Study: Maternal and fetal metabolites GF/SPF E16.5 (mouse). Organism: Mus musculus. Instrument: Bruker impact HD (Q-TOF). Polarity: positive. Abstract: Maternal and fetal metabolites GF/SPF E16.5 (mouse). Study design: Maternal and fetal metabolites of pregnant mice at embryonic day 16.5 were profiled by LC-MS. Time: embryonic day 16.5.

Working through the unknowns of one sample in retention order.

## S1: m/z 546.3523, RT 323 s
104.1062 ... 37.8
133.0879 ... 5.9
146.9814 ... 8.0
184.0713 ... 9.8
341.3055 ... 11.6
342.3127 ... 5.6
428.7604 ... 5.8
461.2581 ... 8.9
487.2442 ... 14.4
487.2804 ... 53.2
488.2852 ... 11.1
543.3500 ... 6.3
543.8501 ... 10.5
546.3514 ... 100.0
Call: Ion formula C26H54NNaO7P+; adduct and structure open.

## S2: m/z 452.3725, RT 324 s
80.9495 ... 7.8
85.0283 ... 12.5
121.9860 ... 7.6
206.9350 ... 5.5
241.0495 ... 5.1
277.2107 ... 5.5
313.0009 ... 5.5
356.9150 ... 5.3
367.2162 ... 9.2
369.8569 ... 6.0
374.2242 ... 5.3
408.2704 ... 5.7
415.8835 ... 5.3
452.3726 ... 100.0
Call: Ion formula probably C27H50NO4+.

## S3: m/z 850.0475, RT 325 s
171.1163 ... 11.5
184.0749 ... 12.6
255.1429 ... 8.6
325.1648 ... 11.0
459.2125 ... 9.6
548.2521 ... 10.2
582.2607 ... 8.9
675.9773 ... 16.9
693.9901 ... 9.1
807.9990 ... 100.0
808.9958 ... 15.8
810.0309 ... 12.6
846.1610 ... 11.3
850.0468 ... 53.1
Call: Mass differences fit C3H6 to 807.9990. Low-mass fragments fit 171.1163 C13H15+.

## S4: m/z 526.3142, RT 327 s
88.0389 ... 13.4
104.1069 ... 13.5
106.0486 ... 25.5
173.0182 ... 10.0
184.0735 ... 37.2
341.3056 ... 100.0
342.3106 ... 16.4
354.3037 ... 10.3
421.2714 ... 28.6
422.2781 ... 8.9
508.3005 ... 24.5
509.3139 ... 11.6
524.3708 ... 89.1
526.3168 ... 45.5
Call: Ion formula C24H49NO9P+; adduct and structure open.

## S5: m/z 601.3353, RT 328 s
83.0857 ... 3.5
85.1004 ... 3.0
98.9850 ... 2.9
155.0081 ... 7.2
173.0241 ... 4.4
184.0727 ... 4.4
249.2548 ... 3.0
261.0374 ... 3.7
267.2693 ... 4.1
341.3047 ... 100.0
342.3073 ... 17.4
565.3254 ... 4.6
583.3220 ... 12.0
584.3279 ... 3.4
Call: Likely the lipid LPI 18:0 (C27H53O12P, [M+H]+). Confidence 0.74.
Peak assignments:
  341.3047 C21H41O3+
  583.3220 C27H52O11P+ (loss of H2O)

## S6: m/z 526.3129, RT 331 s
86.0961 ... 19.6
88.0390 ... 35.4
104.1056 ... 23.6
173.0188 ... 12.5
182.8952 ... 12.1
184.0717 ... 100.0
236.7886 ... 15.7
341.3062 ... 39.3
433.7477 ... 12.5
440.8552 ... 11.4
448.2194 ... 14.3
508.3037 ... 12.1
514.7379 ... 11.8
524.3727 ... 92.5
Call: Ion formula probably C24H49NO9P+.

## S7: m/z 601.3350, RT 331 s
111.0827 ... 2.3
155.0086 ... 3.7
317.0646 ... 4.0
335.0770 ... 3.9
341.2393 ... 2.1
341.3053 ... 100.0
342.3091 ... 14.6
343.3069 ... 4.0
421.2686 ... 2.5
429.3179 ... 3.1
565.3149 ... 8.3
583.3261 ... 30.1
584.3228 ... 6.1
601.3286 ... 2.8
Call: Ion formula C27H54O12P+; adduct and structure open. A better scan would help confirm this.

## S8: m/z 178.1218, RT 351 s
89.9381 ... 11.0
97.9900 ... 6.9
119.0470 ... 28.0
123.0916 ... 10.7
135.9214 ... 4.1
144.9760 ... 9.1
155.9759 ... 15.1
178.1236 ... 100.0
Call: Mass differences fit C3H9N to 119.0470. Low-mass fragments fit 123.0916 C7H11N2+.

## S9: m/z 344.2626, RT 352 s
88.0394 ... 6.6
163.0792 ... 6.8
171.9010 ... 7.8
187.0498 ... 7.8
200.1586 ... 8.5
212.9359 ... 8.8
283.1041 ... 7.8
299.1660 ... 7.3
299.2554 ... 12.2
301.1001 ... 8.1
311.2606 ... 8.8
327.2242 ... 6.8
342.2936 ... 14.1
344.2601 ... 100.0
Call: Low-mass fragments fit 88.0394 C3H6NO2+.

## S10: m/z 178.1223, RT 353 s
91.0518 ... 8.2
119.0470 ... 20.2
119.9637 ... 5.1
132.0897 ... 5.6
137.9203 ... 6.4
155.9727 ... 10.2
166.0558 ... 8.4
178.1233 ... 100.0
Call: Ion formula probably C11H16NO+.

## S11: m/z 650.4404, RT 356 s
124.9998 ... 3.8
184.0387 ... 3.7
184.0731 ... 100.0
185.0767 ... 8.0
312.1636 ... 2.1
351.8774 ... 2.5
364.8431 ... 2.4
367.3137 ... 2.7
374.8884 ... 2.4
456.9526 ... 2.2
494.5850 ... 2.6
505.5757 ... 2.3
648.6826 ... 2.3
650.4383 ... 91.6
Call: Ion formula C33H65NO9P+; adduct and structure open. Class: Glycerophospholipids. A better scan would help confirm this. Confidence 0.94.
Peak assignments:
  184.0731 C5H15NO4P+
  650.4383 C33H65NO9P+ precursor

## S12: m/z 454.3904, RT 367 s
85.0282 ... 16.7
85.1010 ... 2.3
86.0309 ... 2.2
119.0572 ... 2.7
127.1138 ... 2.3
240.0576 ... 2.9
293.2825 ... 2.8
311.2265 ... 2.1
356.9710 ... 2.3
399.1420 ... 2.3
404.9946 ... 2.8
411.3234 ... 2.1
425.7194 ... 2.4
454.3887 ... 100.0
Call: Ion formula probably C27H52NO4+. A better scan would help confirm this.

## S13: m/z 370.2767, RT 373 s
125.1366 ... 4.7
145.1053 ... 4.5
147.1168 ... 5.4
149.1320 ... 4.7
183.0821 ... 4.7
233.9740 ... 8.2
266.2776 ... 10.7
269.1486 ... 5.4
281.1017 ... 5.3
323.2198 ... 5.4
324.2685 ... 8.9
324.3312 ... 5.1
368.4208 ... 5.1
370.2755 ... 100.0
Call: Low-mass fragments fit 149.1320 C11H17+, 147.1168 C11H15+.

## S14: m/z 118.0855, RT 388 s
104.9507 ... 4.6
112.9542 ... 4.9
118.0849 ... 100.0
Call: Ion formula probably C5H12NO2+. A better scan would help confirm this.

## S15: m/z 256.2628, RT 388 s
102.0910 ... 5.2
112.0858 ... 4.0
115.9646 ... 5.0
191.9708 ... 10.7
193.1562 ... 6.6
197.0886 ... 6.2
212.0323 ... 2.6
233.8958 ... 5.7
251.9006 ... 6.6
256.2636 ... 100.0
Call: Ion formula probably C16H34NO+. A better scan would help confirm this.

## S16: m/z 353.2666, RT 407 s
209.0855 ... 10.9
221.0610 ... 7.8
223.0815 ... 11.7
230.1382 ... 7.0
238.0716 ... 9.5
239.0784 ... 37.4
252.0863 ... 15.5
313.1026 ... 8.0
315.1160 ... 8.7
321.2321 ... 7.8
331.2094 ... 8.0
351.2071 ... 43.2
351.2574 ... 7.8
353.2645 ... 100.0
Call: Ion formula C19H38NaO4+; adduct and structure open. Another ion of the same compound would help confirm this.

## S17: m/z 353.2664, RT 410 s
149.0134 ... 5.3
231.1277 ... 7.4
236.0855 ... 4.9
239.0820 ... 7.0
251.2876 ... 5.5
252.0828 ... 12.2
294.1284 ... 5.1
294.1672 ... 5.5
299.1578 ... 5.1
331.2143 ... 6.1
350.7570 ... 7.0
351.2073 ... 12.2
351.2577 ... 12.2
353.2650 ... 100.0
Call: Ion formula C19H38NaO4+; adduct and structure open. Another ion of the same compound would help confirm this.

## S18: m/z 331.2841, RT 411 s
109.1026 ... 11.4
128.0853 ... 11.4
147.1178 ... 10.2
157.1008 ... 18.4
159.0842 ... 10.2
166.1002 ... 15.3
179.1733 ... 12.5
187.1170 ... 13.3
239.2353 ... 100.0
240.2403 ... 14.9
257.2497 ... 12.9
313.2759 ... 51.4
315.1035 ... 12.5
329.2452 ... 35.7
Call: A weak lead: MG 16:0, C19H38O4, [M+H]+.

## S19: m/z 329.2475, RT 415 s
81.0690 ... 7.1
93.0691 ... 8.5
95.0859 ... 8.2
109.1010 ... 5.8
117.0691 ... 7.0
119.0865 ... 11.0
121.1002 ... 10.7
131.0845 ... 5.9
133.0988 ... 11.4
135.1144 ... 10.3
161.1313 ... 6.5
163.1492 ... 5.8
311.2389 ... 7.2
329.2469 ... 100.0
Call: Ion formula C22H33O2+; adduct and structure open. A better scan would help confirm this.

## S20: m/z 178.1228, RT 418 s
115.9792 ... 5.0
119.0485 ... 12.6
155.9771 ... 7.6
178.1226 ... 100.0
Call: Ion formula probably C11H16NO+. Confidence 0.68.
Peak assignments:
  119.0485 C8H7O+ (loss of C3H9N)
  178.1226 C11H16NO+ precursor

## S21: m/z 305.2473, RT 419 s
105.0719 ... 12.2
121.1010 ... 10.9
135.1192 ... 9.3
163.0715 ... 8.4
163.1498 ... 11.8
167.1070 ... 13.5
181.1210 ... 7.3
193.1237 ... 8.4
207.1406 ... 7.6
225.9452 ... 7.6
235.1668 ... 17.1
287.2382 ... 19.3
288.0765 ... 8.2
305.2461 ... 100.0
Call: Ion formula C20H33O2+; adduct and structure open.

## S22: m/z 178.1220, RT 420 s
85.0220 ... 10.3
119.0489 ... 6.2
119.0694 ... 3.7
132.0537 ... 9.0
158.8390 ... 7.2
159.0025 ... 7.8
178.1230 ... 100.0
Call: Ion formula probably C11H16NO+. A better scan would help confirm this.

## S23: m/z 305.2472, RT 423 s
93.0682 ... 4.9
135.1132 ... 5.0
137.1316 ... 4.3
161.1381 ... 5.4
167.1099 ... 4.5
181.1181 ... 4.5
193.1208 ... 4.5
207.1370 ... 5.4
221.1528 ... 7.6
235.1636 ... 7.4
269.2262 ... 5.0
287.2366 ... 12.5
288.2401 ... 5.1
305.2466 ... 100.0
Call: Ion formula C20H33O2+; adduct and structure open.

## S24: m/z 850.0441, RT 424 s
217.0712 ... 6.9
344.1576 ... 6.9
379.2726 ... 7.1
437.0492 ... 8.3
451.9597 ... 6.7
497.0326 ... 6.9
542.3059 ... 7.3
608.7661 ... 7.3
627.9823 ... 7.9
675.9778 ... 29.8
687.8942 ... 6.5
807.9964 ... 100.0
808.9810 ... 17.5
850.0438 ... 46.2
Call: Mass differences fit C3H6 to 807.9964.

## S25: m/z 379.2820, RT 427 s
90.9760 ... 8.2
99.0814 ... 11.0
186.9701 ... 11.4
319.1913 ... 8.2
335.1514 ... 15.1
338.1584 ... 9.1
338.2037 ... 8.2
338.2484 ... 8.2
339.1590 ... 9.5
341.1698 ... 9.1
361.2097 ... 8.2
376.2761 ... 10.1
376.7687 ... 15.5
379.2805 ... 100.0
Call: Ion formula C21H40NaO4+; adduct and structure open. Another ion of the same compound would help confirm this.

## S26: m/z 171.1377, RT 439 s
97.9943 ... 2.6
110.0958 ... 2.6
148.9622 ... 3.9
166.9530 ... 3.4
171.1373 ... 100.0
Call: C10H19O2+; most likely C10H18O2 as [M+H]+. No structure assigned.

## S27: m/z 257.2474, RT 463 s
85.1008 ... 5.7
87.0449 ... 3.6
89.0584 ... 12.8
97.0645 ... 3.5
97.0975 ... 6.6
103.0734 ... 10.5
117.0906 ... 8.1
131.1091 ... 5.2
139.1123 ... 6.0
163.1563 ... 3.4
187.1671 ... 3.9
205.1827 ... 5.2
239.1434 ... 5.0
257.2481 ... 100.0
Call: Low-mass fragments fit 117.0906 C6H13O2+, 85.1008 C6H13+.

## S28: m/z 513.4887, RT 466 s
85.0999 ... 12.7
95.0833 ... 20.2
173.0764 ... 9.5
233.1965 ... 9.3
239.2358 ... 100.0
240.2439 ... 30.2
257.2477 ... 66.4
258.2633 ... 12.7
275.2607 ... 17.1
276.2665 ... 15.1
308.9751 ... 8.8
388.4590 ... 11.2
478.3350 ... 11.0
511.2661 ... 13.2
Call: Ion formula C32H65O4+; adduct and structure open. A better scan would help confirm this.

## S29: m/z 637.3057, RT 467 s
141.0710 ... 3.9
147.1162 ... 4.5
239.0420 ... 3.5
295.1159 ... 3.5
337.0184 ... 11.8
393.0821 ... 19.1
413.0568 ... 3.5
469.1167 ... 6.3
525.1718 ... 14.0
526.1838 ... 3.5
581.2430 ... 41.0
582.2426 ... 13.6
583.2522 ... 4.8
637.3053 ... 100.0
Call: Mass differences fit C4H8 to 581.2430. Low-mass fragments fit 147.1162 C11H15+.
